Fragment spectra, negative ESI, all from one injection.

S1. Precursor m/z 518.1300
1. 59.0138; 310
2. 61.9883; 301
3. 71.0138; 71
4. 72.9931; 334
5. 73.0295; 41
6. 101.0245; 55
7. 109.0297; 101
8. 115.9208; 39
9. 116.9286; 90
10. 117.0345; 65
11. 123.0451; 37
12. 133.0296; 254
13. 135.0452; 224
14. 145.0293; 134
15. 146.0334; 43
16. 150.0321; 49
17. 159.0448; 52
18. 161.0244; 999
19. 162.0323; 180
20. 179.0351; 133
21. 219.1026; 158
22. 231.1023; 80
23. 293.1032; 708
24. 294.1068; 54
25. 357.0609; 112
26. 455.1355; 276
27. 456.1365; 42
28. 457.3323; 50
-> Fragments with one fitting formula: 117.0345 C8H5O-, 109.0297 C6H5O2-, 101.0245 C4H5O3-, 72.9931 C2HO3-, 71.0138 C3H3O2-, 59.0138 C2H3O2-. Energy setting: 27.5.

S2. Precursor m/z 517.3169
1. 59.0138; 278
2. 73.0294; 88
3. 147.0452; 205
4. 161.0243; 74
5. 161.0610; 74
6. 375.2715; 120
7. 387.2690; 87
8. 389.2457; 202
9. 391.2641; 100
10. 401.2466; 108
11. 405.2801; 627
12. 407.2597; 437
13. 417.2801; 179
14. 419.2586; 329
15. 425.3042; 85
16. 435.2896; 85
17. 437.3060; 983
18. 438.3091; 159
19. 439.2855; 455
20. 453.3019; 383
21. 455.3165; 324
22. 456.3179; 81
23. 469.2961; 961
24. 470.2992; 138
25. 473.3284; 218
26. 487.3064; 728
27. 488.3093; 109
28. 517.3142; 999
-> Losses from the precursor: CH2O to 487.3064, CO2 to 473.3284, CH2O2 + H2O to 453.3019. Fragments with one fitting formula: 73.0294 C3H5O2-, 59.0138 C2H3O2-. Energy setting: 27.5.

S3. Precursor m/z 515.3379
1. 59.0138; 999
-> Ion formula probably C31H47O6-. Energy setting: 27.5.
Peak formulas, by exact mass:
- 59.0138 = C2H3O2-

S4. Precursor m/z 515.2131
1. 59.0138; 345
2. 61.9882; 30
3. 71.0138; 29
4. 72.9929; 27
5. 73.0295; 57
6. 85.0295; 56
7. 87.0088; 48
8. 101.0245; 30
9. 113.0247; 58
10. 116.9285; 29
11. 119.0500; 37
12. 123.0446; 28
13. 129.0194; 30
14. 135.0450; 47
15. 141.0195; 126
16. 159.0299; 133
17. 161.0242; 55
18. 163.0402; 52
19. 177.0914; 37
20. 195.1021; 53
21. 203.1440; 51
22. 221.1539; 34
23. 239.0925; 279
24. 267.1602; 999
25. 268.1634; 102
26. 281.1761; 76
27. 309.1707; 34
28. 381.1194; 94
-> Ion formula probably C24H35O12-. Energy setting: 27.5.
Peak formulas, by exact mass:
- 59.0138 = C2H3O2-
- 73.0295 = C3H5O2-
- 85.0295 = C4H5O2-
- 87.0088 = C3H3O3-
- 113.0247 = C5H5O3-
- 135.0450 = C8H7O2-
- 141.0195 = C6H5O4-
- 159.0299 = C6H7O5-
- 161.0242 = C9H5O3-
- 163.0402 = C9H7O3-
- 203.1440 = C14H19O-
- 239.0925 = C12H15O5-
- 267.1602 = C15H23O4-
- 281.1761 = C16H25O4-
- 381.1194 = C18H21O9- loss of C6H14O3

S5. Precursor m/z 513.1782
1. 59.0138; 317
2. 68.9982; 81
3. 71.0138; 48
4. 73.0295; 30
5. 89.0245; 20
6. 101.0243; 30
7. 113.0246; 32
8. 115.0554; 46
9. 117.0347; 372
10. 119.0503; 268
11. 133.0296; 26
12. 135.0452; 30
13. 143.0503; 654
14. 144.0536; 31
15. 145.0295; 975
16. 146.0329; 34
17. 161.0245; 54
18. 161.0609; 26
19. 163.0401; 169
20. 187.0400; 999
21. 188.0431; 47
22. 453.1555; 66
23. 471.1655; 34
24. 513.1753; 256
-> Ion formula probably C27H29O10-. Energy setting: 27.5.
Peak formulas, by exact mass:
- 59.0138 = C2H3O2-
- 68.9982 = C3HO2-
- 71.0138 = C3H3O2-
- 115.0554 = C9H7-
- 117.0347 = C8H5O-
- 119.0503 = C8H7O-
- 143.0503 = C10H7O-
- 145.0295 = C9H5O2-
- 161.0245 = C9H5O3-
- 163.0401 = C9H7O3-
- 187.0400 = C11H7O3-
- 453.1555 = C25H25O8- loss of C2H4O2
- 513.1753 = C27H29O10- precursor

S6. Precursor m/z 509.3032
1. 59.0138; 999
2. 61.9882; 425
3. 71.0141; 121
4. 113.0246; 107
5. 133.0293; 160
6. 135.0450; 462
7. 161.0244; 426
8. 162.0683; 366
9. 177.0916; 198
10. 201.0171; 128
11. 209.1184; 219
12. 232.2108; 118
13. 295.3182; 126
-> Fragments with one fitting formula: 113.0246 C5H5O3-, 71.0141 C3H3O2-, 59.0138 C2H3O2-. Energy setting: 27.5.

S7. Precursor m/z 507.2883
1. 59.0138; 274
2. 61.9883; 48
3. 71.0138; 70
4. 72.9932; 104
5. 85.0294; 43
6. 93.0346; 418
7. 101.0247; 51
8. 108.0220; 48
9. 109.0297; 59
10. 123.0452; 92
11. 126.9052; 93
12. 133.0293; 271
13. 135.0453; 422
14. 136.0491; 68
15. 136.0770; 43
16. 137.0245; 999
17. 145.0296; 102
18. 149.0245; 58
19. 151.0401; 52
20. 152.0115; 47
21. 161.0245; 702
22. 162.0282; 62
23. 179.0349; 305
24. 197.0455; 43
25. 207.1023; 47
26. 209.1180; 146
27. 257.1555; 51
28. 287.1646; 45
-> Fragments with one fitting formula: 151.0401 C8H7O3-, 149.0245 C8H5O3-, 137.0245 C7H5O3-, 123.0452 C7H7O2-, 109.0297 C6H5O2-, 101.0247 C4H5O3-, 93.0346 C6H5O-, 72.9932 C2HO3-, 71.0138 C3H3O2-, 59.0138 C2H3O2-. Energy setting: 27.5.

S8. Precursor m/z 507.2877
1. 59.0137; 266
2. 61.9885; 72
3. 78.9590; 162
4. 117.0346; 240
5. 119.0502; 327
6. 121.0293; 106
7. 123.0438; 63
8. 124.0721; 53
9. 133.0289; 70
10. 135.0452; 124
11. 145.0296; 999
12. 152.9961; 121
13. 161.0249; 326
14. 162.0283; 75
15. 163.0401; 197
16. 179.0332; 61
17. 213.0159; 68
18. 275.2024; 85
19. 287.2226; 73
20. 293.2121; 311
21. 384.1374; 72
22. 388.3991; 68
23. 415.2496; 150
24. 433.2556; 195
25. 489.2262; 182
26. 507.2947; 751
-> Fragments with one fitting formula: 121.0293 C7H5O2-, 119.0502 C8H7O-, 117.0346 C8H5O-, 59.0137 C2H3O2-. Energy setting: 27.5.

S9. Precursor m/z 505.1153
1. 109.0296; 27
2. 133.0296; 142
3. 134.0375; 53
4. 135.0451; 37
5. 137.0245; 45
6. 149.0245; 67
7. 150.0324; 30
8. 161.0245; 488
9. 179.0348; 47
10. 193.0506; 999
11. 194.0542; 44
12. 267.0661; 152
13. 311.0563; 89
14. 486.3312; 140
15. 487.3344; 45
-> Ion formula probably C27H21O10-. Energy setting: 27.5.
Peak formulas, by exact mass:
- 133.0296 = C8H5O2-
- 137.0245 = C7H5O3-
- 149.0245 = C8H5O3-
- 161.0245 = C9H5O3-
- 179.0348 = C9H7O4-
- 193.0506 = C10H9O4-
- 267.0661 = C16H11O4-
- 311.0563 = C17H11O6- loss of C10H10O4

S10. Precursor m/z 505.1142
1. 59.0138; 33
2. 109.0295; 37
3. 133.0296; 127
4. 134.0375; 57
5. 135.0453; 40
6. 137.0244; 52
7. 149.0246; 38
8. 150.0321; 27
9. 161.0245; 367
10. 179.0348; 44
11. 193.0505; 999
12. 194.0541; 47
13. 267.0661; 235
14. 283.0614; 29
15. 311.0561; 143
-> Ion formula probably C27H21O10-. Energy setting: 27.5.
Peak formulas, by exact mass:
- 133.0296 = C8H5O2-
- 135.0453 = C8H7O2-
- 137.0244 = C7H5O3-
- 161.0245 = C9H5O3-
- 179.0348 = C9H7O4-
- 193.0505 = C10H9O4-
- 267.0661 = C16H11O4-
- 311.0561 = C17H11O6- loss of C10H10O4

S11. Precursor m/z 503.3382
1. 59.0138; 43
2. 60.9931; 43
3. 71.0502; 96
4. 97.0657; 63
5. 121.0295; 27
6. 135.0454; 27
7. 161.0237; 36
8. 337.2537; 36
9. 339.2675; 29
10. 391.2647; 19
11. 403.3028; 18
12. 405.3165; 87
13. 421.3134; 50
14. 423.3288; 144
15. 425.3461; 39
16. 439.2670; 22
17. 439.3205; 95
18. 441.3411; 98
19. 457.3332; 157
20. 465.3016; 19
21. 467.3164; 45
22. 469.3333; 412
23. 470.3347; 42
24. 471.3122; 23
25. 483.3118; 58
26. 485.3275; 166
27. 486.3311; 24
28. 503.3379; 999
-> The ion is C30H47O6-. Energy setting: 27.5.
Peak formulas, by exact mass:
- 59.0138 = C2H3O2-
- 60.9931 = CHO3-
- 71.0502 = C4H7O-
- 97.0657 = C6H9O-
- 121.0295 = C7H5O2-
- 135.0454 = C8H7O2-
- 337.2537 = C24H33O- loss of C6H14O5
- 391.2647 = C27H35O2- loss of C3H12O4
- 403.3028 = C29H39O- loss of CH8O5
- 405.3165 = C29H41O- loss of CH6O5
- 421.3134 = C29H41O2- loss of CH6O4
- 423.3288 = C29H43O2- loss of CH4O4
- 457.3332 = C29H45O4- loss of CH2O2
- 467.3164 = C30H43O4- loss of 2 H2O
- 471.3122 = C29H43O5- loss of CH4O
- 485.3275 = C30H45O5- loss of H2O
- 503.3379 = C30H47O6- precursor

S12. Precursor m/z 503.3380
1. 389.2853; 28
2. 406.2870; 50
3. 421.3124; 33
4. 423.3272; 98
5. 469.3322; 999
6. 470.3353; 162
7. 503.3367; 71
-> The ion is C30H47O6-. Energy setting: 27.5.

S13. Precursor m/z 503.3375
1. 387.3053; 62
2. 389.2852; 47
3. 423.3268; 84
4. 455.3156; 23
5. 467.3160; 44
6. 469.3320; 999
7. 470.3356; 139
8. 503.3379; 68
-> The ion is C30H47O6-. Energy setting: 27.5.

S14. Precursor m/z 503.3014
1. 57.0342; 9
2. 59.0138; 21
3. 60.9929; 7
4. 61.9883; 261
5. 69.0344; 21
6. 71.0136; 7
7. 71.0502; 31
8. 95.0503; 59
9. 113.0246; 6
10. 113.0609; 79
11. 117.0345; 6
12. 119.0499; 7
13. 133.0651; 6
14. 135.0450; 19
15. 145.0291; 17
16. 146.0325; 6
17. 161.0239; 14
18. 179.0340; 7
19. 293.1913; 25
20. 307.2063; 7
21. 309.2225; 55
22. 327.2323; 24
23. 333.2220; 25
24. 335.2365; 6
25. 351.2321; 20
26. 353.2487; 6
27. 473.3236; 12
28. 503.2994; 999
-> Fragments with one fitting formula: 113.0609 C6H9O2-, 95.0503 C6H7O-, 71.0502 C4H7O-, 69.0344 C4H5O-, 59.0138 C2H3O2-. Energy setting: 27.5.

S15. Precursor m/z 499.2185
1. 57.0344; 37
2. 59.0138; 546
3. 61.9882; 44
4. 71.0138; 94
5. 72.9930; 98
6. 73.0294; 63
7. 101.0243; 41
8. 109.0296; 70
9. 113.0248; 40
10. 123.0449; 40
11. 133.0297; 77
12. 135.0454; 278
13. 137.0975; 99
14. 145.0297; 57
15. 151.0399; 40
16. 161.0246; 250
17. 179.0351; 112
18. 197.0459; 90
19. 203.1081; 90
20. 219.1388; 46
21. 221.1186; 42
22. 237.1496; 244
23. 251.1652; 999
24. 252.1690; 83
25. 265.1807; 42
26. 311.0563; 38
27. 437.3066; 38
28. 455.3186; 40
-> Likely formula C24H36O11 ([M-H]-, ion C24H35O11-). Energy setting: 27.5.
Peak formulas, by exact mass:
- 59.0138 = C2H3O2-
- 71.0138 = C3H3O2-
- 72.9930 = C2HO3-
- 73.0294 = C3H5O2-
- 101.0243 = C4H5O3-
- 109.0296 = C6H5O2-
- 113.0248 = C5H5O3-
- 123.0449 = C7H7O2-
- 133.0297 = C8H5O2-
- 135.0454 = C8H7O2-
- 137.0975 = C9H13O-
- 145.0297 = C9H5O2-
- 151.0399 = C8H7O3-
- 161.0246 = C9H5O3-
- 179.0351 = C9H7O4-
- 197.0459 = C9H9O5-
- 203.1081 = C13H15O2-
- 219.1388 = C14H19O2-
- 221.1186 = C13H17O3-
- 237.1496 = C14H21O3-
- 251.1652 = C15H23O3-
- 265.1807 = C16H25O3-

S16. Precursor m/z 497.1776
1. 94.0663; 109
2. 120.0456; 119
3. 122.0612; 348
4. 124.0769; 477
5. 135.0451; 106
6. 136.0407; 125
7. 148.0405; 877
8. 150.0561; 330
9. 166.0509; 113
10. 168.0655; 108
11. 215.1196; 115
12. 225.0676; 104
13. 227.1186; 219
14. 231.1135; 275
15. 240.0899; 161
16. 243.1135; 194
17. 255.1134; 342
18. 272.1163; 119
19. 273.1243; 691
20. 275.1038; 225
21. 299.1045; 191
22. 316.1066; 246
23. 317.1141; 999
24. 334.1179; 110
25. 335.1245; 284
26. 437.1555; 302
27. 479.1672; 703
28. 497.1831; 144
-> Ion formula probably C22H29N2O11-. Energy setting: 27.5.
Peak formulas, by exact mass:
- 94.0663 = C6H8N-
- 120.0456 = C7H6NO-
- 122.0612 = C7H8NO-
- 124.0769 = C7H10NO-
- 135.0451 = C8H7O2-
- 136.0407 = C7H6NO2-
- 148.0405 = C8H6NO2-
- 150.0561 = C8H8NO2-
- 166.0509 = C8H8NO3-
- 215.1196 = C13H15N2O-
- 225.0676 = C13H9N2O2-
- 227.1186 = C14H15N2O-
- 231.1135 = C13H15N2O2-
- 273.1243 = C15H17N2O3-
- 275.1038 = C14H15N2O4-
- 299.1045 = C16H15N2O4- loss of C6H14O7
- 316.1066 = C16H16N2O5-•
- 317.1141 = C16H17N2O5- loss of C6H12O6
- 334.1179 = C16H18N2O6-•
- 479.1672 = C22H27N2O10- loss of H2O
- 497.1831 = C22H29N2O11- precursor

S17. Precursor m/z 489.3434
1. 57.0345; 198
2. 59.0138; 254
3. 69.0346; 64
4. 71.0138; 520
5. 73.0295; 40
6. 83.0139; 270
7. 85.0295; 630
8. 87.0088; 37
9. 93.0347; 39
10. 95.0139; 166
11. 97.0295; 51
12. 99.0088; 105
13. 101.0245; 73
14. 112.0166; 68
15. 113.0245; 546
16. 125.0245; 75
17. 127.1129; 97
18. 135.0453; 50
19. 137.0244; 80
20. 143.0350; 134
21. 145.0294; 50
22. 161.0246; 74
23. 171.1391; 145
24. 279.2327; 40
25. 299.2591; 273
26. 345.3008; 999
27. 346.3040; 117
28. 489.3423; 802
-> Likely formula C26H50O8 ([M-H]-, ion C26H49O8-). Energy setting: 27.5.
Peak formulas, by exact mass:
- 57.0345 = C3H5O-
- 59.0138 = C2H3O2-
- 69.0346 = C4H5O-
- 71.0138 = C3H3O2-
- 73.0295 = C3H5O2-
- 83.0139 = C4H3O2-
- 85.0295 = C4H5O2-
- 95.0139 = C5H3O2-
- 97.0295 = C5H5O2-
- 99.0088 = C4H3O3-
- 101.0245 = C4H5O3-
- 113.0245 = C5H5O3-
- 125.0245 = C6H5O3-
- 127.1129 = C8H15O-
- 135.0453 = C8H7O2-
- 137.0244 = C7H5O3-
- 143.0350 = C6H7O4-
- 145.0294 = C9H5O2-
- 161.0246 = C9H5O3-
- 171.1391 = C10H19O2-
- 279.2327 = C18H31O2-
- 299.2591 = C18H35O3- loss of C8H14O5
- 489.3423 = C26H49O8- precursor

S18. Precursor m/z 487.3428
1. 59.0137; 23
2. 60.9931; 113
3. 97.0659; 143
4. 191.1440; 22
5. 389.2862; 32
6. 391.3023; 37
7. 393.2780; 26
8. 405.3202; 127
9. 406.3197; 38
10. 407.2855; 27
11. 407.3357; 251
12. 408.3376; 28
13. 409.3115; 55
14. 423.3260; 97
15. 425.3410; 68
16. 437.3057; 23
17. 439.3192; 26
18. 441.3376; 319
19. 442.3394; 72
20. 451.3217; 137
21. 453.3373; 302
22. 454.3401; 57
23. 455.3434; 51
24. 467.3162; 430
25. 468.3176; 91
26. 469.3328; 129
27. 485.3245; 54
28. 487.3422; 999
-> The ion is C30H47O5-. Energy setting: 27.5.

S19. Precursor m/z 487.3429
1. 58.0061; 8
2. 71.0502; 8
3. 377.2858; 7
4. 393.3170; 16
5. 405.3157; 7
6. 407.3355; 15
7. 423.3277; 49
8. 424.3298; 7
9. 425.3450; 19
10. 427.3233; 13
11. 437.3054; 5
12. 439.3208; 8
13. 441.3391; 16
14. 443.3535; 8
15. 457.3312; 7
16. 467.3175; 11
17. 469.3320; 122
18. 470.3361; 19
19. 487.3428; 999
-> The ion is C30H47O5-. Energy setting: 27.5.

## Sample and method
Species named by the depositors: Perilla frutescens
MS platform: Q Exactive
Title: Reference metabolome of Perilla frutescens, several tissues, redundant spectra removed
